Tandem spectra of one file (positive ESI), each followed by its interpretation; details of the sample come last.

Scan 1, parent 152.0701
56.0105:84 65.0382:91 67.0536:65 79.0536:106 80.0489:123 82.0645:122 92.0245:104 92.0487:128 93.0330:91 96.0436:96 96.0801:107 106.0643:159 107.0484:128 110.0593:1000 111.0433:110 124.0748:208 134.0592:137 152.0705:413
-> Mass differences fit H2O to 134.0592, CO to 124.0748, C2H2O to 110.0593, CH2O2 to 106.0643. The ion is C8H10NO2+. This scan alone may not settle the call. Confidence 0.97. tR 15.2 min.

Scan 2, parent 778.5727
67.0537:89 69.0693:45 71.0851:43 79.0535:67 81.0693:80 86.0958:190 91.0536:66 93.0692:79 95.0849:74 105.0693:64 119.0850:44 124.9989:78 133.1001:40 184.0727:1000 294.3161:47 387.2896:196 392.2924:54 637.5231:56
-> Best ion formula, uncertain: C45H81NO7P+. Likely class: Glycerophospholipids. This scan alone may not settle the call. Confidence 0.86. tR 14.3 min.

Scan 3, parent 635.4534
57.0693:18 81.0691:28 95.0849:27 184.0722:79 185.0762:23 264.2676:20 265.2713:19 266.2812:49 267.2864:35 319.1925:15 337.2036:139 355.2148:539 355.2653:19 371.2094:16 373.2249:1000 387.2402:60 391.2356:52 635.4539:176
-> Candidate ion formulas, none certain: C34H69O6P2+ (score 0.24, explains 83%). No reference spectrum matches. tR 14.6 min.

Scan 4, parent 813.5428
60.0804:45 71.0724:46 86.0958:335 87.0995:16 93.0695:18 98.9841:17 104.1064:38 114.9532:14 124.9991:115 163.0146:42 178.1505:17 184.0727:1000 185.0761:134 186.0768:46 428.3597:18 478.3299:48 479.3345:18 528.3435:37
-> The ion is C44H79NO10P+. Likely class: Glycerophospholipids. What was isolated is the M+1 isotope of that ion. Confidence 0.94. tR 14.3 min.

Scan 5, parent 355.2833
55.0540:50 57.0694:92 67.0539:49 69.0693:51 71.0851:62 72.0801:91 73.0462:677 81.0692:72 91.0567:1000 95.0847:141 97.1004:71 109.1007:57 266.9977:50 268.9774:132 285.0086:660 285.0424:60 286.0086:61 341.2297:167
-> Reads as siloxane background ion. Confidence 0.95. tR 15.1 min.

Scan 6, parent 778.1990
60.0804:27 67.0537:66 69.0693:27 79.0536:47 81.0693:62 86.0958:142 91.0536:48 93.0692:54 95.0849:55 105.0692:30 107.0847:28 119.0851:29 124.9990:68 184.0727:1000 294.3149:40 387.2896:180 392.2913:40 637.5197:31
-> Low-mass fragments fit 95.0849 C7H11+, 93.0692 C7H9+, 86.0958 C5H12N+, 81.0693 C6H9+, 67.0537 C5H7+. No formula scored well. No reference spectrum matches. tR 14.3 min.

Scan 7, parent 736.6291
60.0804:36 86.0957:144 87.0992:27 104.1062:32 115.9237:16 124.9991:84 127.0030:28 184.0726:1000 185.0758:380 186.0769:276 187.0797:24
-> Low-mass fragments fit 86.0957 C5H12N+. Candidate ion formulas, none certain: C40H87N3O6P+ (score 0.22, explains 84%). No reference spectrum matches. tR 15.5 min.

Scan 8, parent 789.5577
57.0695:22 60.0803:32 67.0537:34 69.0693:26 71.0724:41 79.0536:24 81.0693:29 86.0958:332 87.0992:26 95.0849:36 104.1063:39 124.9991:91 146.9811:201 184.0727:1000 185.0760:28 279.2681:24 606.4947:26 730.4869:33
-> Best ion formula, uncertain: C44H80NNaO7P+. Likely class: Glycerophospholipids. What was isolated is the M+1 isotope of that ion. Confidence 0.80. tR 14.4 min.

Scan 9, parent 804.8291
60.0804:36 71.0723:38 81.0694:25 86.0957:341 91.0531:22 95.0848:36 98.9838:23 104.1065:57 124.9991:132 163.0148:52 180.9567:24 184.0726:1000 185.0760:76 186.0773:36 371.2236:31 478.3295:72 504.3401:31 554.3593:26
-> Low-mass fragments fit 104.1065 C5H14NO+, 86.0957 C5H12N+. No formula scored well. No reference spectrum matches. tR 15.2 min.

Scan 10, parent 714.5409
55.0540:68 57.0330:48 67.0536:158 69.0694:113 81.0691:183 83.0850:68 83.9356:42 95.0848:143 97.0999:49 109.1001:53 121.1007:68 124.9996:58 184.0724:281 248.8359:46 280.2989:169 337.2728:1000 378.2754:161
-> The ion is C40H77NO7P+. tR 15.6 min.

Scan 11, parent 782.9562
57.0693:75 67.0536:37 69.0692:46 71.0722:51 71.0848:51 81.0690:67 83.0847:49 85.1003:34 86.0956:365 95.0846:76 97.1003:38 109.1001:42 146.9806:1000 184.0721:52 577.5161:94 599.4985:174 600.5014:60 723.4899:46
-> Low-mass fragments fit 95.0846 C7H11+, 86.0956 C5H12N+, 81.0690 C6H9+, 71.0848 C5H11+, 57.0693 C4H9+. No formula scored well. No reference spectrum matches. tR 15.1 min.

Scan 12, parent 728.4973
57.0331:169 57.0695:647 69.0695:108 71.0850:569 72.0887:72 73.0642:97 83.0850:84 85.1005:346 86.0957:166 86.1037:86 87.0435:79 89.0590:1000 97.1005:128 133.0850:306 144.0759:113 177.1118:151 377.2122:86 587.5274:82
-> Low-mass fragments fit 133.0850 C6H13O3+, 89.0590 C4H9O2+, 85.1005 C6H13+, 71.0850 C5H11+, 57.0695 C4H9+. No formula scored well. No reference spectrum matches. tR 15.0 min.

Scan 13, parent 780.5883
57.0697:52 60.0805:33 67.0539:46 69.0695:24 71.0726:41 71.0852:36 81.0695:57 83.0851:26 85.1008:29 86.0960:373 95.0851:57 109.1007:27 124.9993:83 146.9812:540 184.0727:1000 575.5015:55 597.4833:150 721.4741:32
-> Likely formula C45H82NO7P ([M+H]+, ion C45H83NO7P+). Likely class: Glycerophospholipids. Confidence 0.88. tR 14.2 min.

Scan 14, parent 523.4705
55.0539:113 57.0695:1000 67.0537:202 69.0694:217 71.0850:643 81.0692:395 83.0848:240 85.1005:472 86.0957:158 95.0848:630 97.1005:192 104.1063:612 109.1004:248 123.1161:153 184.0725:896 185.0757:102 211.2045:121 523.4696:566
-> Low-mass fragments fit 104.1063 C5H14NO+, 95.0848 C7H11+, 85.1005 C6H13+, 71.0850 C5H11+, 57.0695 C4H9+. No formula scored well. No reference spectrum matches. tR 14.7 min.

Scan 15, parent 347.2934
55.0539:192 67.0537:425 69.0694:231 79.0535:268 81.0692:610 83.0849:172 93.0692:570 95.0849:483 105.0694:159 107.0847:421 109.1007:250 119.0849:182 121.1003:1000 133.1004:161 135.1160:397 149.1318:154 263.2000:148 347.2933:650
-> A weak lead: FA 23:4, C23H38O2, [M+H]+. Confidence 0.70. tR 15.3 min.

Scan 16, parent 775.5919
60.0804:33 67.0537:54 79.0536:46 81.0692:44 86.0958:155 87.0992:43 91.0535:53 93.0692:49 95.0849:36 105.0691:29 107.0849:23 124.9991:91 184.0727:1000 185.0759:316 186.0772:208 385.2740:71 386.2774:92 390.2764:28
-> Best ion formula, uncertain: C42H84N2O8P+. This ion alone may not settle the call. Confidence 0.53. tR 14.7 min.

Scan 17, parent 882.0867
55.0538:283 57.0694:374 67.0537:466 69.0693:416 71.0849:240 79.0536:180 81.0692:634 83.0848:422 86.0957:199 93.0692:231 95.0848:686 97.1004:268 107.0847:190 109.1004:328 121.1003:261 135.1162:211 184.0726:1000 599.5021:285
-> Low-mass fragments fit 95.0848 C7H11+, 83.0848 C6H11+, 81.0692 C6H9+, 69.0693 C5H9+, 67.0537 C5H7+. No formula scored well. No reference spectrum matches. tR 14.9 min.

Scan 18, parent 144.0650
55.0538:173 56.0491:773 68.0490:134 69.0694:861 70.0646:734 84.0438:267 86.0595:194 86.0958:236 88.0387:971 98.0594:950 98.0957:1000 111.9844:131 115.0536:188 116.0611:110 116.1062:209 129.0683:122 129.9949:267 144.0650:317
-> Mass differences fit CH2O2 to 98.0594, C2H4O2 to 84.0438, C2H2O3 to 70.0646. The ion is C6H10NO3+. Confidence 0.94. tR 14.7 min.

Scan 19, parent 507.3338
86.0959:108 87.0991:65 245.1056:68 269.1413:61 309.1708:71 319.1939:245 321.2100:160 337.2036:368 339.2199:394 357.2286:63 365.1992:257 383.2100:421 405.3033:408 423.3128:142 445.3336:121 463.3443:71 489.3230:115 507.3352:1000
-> Low-mass fragments fit 86.0959 C5H12N+. No formula scored well. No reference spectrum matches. tR 14.1 min.

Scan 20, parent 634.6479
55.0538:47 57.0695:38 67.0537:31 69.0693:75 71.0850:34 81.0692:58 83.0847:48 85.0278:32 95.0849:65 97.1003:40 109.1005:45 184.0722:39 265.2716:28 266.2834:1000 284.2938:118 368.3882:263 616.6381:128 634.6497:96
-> The ion is C42H84NO2+. tR 14.2 min.

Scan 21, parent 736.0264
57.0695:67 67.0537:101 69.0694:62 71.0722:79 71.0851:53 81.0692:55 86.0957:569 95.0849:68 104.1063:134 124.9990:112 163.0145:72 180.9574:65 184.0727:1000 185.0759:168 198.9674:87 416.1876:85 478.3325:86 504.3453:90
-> Low-mass fragments fit 104.1063 C5H14NO+, 95.0849 C7H11+, 86.0957 C5H12N+, 67.0537 C5H7+, 57.0695 C4H9+. No formula scored well. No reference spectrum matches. tR 15.2 min.

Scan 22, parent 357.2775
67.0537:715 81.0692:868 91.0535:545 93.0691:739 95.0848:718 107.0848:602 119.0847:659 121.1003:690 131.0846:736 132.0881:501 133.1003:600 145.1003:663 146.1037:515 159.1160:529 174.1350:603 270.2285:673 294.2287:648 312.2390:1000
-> Best ion formula, uncertain: C24H37O2+. Confidence 0.78. tR 14.8 min.

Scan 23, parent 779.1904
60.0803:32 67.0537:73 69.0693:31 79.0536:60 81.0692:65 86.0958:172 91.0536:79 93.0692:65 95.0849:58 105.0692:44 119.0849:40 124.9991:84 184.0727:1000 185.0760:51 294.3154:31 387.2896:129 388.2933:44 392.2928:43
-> Low-mass fragments fit 93.0692 C7H9+, 91.0536 C7H7+, 86.0958 C5H12N+, 81.0692 C6H9+, 67.0537 C5H7+. No formula scored well. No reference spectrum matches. tR 14.3 min.

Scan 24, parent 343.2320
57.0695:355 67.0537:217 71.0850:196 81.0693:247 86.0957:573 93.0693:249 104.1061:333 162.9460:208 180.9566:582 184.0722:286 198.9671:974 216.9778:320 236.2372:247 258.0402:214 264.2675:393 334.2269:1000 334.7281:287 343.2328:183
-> Low-mass fragments fit 104.1061 C5H14NO+, 93.0693 C7H9+, 86.0957 C5H12N+, 81.0693 C6H9+, 57.0695 C4H9+. No formula scored well. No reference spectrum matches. tR 15.0 min.

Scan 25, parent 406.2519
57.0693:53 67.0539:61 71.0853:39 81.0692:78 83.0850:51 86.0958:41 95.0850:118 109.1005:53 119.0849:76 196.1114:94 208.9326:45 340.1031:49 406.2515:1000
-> Best ion formula, uncertain: C30H32N+. Confidence 0.65. tR 14.1 min.
Structure candidates for C30H31N [M+H]+, most likely first: diAMS, CC(C)(c1ccccc1)c1ccc(Nc2ccc(C(C)(C)c3ccccc3)cc2)cc1 (0.14); none of these (0.86)

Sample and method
Organism: Homo sapiens
Instrument: Orbitrap Fusion Lumos
Study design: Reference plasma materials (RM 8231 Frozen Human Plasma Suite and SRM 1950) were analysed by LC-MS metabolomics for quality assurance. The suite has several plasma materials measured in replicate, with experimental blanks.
Material: plasma (NIST RM 8231 suite)
Group: suite 2 material C
Extract: cold ethanol protein precipitation
Method: C18 HSS T3, positive mode
Title: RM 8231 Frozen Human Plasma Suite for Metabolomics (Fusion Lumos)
